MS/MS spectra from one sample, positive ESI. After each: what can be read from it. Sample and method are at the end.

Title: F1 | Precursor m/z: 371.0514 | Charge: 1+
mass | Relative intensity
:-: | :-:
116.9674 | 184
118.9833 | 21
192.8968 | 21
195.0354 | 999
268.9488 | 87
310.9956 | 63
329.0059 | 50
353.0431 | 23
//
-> Reads as metal adduct ion. Confidence 0.78. Retention 1721 s.

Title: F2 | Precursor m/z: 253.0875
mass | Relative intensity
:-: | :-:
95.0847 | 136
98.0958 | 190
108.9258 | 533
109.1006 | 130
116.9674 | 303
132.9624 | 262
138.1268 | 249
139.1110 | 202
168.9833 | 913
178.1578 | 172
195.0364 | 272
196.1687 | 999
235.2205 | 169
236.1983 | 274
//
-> By mass alone: 109.1006 C8H13+, 95.0847 C7H11+. Retention 1751 s.

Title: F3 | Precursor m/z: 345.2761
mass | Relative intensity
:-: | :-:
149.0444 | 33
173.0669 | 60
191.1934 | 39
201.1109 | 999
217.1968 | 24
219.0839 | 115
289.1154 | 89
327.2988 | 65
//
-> Ion formula C23H37O2+; adduct and structure open. This scan alone may not settle the call. Much of the strong signal is not assigned to this ion. Retention 1803 s.

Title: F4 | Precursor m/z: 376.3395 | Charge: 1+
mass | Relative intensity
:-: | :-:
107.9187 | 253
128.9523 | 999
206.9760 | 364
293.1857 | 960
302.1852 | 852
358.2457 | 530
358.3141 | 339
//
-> Tentative composition C21H46NO4+. This scan alone may not settle the call. Retention 1864 s.

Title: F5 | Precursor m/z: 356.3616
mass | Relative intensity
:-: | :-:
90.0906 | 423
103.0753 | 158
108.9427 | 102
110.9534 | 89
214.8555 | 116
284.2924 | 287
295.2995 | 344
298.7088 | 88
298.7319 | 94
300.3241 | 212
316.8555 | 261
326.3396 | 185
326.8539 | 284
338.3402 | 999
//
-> By mass alone: 103.0753 C5H11O2+, 90.0906 C4H12NO+. Retention 1930 s.

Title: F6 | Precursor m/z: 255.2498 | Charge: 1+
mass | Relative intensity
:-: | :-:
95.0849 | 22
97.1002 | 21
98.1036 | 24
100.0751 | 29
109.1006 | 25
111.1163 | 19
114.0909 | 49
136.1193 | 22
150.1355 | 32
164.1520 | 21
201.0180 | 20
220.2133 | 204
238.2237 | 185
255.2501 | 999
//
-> Tentative composition C16H32NO+. What was isolated is the M+1 isotope of that ion. Retention 1787 s.

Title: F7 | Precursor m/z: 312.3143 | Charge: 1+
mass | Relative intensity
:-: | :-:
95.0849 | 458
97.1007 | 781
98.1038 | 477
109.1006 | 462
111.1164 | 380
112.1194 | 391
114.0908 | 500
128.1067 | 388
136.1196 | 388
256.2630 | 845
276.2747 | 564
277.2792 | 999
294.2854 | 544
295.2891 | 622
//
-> Neutral losses: NH3 to 295.2891, H2O + NH3 to 277.2792. By mass alone: 111.1164 C8H15+, 109.1006 C8H13+, 97.1007 C7H13+, 95.0849 C7H11+. Retention 1819 s.

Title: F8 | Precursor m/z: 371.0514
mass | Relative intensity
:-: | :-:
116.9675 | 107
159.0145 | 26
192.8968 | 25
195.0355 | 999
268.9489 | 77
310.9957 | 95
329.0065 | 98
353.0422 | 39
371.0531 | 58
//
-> Reads as metal adduct ion. Confidence 0.78. Retention 1656 s.

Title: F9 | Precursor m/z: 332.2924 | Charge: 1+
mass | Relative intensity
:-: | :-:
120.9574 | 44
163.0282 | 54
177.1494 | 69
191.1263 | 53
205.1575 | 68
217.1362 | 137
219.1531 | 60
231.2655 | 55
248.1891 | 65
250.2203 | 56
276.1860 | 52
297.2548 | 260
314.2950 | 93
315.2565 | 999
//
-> Ion formula C22H38NO+; adduct and structure open. This scan alone may not settle the call. Retention 1610 s.

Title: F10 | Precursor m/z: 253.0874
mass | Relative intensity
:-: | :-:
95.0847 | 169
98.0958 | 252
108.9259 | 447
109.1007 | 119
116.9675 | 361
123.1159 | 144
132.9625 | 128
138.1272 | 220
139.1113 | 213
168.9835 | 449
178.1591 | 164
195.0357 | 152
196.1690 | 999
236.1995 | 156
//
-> By mass alone: 139.1113 C9H15O+, 123.1159 C9H15+, 109.1007 C8H13+, 95.0847 C7H11+. Retention 1655 s.

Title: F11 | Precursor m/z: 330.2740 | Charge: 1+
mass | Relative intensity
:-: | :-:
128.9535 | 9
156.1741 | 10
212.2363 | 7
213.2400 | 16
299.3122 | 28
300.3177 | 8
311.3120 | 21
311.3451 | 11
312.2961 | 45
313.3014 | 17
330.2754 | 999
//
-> Ion formula C20H37NNaO+; adduct and structure open. This ion alone may not settle the call. Retention 1679 s.

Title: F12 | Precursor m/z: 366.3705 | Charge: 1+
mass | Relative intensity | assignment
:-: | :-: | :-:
156.1378 | 30 | C9H18NO+
170.1533 | 41 | C10H20NO+
184.1689 | 47 | C11H22NO+
198.1846 | 67 | C12H24NO+
212.2002 | 80 | C13H26NO+
226.2156 | 101 | C14H28NO+
240.2312 | 109 | C15H30NO+
254.2469 | 104 | C16H32NO+
268.2623 | 103 | C17H34NO+ loss of C7H14
282.2778 | 105 | C18H36NO+ loss of C6H12
296.2936 | 86 | C19H38NO+ loss of C5H10
310.3091 | 74 | C20H40NO+ loss of C4H8
324.3247 | 37 | C21H42NO+ loss of C3H6
366.3712 | 999 | precursor
//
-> Tentatively N-pentylnonadec-9-enamide, CCCCCCCCCC=CCCCCCCCC(=O)NCCCCC or a related isomer (C24H47NO, [M+H]+). Confidence 0.52. Retention 1712 s.

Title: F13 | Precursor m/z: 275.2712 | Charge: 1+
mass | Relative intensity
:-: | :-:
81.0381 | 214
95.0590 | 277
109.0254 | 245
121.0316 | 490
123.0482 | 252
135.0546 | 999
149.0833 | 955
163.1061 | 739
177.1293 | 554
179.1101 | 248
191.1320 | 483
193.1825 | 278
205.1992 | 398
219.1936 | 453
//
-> Ion formula C20H35+; adduct and structure open. This scan alone may not settle the call. Much of the strong signal is not assigned to this ion. Retention 1824 s.

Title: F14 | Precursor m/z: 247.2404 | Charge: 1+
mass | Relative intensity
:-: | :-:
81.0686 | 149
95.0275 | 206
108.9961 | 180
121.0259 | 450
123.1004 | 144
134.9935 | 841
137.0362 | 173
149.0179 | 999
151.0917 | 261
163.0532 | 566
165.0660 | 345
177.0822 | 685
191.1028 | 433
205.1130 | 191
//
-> Ion formula C18H31+; adduct and structure open. This scan alone may not settle the call. Much of the strong signal is not assigned to this ion. Retention 1663 s.

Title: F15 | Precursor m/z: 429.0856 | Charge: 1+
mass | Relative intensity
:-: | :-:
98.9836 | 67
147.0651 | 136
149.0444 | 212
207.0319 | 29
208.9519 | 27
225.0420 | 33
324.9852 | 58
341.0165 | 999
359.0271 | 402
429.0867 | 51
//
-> Reads as siloxane background ion. Confidence 0.95. Retention 1754 s.

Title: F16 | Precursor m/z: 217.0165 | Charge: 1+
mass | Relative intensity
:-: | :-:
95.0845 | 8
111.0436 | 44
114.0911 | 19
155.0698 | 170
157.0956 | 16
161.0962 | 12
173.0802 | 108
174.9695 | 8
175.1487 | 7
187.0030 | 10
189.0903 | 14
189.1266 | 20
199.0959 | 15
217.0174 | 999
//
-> By mass alone: 111.0436 C6H7O2+. Retention 1728 s.

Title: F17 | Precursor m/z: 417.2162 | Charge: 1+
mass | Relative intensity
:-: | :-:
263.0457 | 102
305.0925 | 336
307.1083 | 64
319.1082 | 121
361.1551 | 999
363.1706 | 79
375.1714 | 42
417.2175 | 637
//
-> Ranked ion formulas (unconfirmed): C24H34O4P+, score 0.40. Neutral losses: C4H8 to 361.1551. Retention 1746 s.

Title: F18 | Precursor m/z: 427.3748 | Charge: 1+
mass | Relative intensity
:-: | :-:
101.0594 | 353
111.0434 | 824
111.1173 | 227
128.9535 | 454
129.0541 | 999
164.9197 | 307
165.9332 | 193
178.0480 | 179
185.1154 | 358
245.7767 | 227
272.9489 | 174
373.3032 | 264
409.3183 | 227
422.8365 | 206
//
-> Ion C26H51O4+, likely [M+H]+ of C26H50O4; structure open. Retention 1795 s.

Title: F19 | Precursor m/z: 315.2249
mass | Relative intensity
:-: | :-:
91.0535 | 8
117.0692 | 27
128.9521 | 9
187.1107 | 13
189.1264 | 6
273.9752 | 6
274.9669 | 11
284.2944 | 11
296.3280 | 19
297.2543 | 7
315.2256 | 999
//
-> By mass alone: 91.0535 C7H7+. Possible markers: 91.0535 (benzyl or tropylium). Retention 1711 s.

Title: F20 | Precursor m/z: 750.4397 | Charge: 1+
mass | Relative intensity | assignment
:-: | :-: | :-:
152.0060 | 26 | C3H3N3NaO3+
185.0926 | 12 | C11H14NaO+
219.1735 | 51 | C15H23O+
241.1556 | 17 | C15H22NaO+
314.1099 | 168 | C14H17N3NaO4+
370.1724 | 62 | C18H25N3NaO4+
532.2758 | 173 | C29H39N3NaO5+
588.3375 | 12 | C33H47N3NaO5+
750.4409 | 999 | precursor
//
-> Ion C44H61N3NaO6+, likely [M+Na]+ of C44H61N3O6; structure open. Confidence 0.86. Retention 1927 s.
Possible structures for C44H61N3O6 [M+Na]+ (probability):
  0.24 CC(C)(C)c1cc(Cn2c(=O)n(Cc3cc(C(C)(C)C)c(O)c(C(C)(C)C)c3)c(=O)n(Cc3cc(C(C)(C)C)c(O)c(C(C)(C)C)c3)c2=O)ccc1O
  0.03 CCCCc1cc(O)ccc1Cn1c(=O)n(Cc2cc(CCCC)c(O)c(CCCC)c2)c(=O)n(Cc2cc(CCCC)c(O)c(CCCC)c2)c1=O
  0.73 none of these

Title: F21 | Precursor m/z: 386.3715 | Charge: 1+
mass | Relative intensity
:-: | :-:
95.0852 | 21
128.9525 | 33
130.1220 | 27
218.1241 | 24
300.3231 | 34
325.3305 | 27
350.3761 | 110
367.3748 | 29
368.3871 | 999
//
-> Ion formula C22H48N3O2+; adduct and structure open. This scan alone may not settle the call. Retention 1695 s.

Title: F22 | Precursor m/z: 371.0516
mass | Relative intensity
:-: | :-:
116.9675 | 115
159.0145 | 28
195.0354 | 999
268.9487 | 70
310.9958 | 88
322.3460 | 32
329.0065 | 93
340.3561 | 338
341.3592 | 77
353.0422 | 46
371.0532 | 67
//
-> Reads as metal adduct ion. This scan alone may not settle the call. Confidence 0.76. Retention 1877 s.

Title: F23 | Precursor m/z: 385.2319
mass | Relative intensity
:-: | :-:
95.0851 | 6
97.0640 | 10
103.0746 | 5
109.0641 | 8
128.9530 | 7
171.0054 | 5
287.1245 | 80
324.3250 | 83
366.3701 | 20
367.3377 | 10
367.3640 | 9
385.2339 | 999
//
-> Ion C22H34NaO4+, likely [M+Na]+ of C22H34O4; structure open. Retention 1623 s.

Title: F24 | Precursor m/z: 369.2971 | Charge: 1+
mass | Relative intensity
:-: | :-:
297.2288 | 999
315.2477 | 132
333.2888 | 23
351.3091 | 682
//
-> Tentative composition C22H41O4+. This scan alone may not settle the call. Much of the strong signal is not assigned to this ion. Retention 1893 s.

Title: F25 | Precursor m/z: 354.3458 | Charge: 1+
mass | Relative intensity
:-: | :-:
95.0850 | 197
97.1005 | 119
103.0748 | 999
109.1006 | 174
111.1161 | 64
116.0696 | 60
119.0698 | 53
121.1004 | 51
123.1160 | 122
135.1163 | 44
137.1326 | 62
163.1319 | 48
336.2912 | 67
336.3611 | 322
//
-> By mass alone: 137.1326 C10H17+, 123.1160 C9H15+, 121.1004 C9H13+, 119.0698 C5H11O3+, 116.0696 C5H10NO2+, 111.1161 C8H15+, 109.1006 C8H13+, 103.0748 C5H11O2+, 97.1005 C7H13+, 95.0850 C7H11+. Retention 1638 s.

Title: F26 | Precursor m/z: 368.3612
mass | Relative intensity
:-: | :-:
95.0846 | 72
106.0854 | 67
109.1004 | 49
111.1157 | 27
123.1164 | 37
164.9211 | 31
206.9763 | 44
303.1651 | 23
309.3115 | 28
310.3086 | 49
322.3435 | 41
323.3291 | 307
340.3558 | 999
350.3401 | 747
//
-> By mass alone: 106.0854 C4H12NO2+, 95.0846 C7H11+. Retention 1899 s.

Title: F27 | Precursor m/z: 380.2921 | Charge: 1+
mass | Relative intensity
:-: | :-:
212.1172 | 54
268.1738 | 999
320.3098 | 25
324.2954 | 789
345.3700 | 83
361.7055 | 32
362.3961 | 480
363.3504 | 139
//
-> Ion formula C26H38NO+; adduct and structure open. This scan alone may not settle the call. Much of the strong signal is not assigned to this ion. Retention 1636 s.

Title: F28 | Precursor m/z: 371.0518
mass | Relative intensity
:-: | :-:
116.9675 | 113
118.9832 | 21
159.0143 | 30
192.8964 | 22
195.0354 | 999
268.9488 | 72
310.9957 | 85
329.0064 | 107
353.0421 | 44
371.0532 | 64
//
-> Reads as metal adduct ion. Confidence 0.78. Retention 1784 s.

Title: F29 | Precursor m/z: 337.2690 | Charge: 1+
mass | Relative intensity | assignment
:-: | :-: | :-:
95.0848 | 26 | C7H11+
97.1005 | 23 | C7H13+
100.1117 | 23 | 
109.1007 | 34 | C8H13+
111.1162 | 18 | C8H15+
121.1014 | 13 | C9H13+
123.1162 | 25 | C9H15+
151.1471 | 18 | C11H19+
165.1640 | 11 | C12H21+
264.2402 | 15 | 
281.2643 | 13 | 
307.2786 | 18 | 
319.2957 | 11 | 
337.2701 | 999 | precursor
//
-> Tentative composition C19H38NaO3+. This ion alone may not settle the call. Confidence 0.81. Retention 1718 s.

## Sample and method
Organism: Homo sapiens
Acquired on: LTQ Orbitrap Velos
Study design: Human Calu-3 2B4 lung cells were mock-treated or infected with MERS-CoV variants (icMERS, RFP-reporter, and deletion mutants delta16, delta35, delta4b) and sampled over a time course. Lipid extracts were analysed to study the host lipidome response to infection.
Material: Calu-3 2B4 cells
Time: 18 hours
Treatment: icMERS-CoV infection
Method: lipidomics, positive mode
Study: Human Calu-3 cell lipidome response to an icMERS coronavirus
